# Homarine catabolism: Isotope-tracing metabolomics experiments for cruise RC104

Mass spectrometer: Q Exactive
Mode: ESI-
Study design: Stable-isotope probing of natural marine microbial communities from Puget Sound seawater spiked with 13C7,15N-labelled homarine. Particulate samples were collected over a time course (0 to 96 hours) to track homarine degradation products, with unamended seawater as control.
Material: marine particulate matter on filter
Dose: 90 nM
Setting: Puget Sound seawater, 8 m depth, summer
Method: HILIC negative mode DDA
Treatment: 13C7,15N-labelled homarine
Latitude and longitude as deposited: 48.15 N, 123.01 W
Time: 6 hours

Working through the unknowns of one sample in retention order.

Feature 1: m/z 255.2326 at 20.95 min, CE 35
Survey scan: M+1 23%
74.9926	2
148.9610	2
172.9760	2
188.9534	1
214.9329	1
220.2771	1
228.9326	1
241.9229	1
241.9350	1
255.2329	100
Ion formula probably C16H31O2-. A better scan would help confirm this.

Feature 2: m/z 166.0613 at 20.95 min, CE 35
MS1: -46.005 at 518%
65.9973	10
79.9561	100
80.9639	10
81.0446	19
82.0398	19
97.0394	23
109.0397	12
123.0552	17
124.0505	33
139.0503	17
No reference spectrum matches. Formula: undetermined. Precursor loses HCN to 139.0503, C2H2O to 124.0505, HNCO to 123.0552.

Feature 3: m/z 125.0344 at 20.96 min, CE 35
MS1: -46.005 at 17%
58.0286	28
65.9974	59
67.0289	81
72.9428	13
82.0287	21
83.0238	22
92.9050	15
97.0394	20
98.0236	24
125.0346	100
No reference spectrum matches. Formula: undetermined. Precursor loses HCN to 98.0236, CO to 97.0394, C2H2O to 83.0238, HNCO to 82.0287.
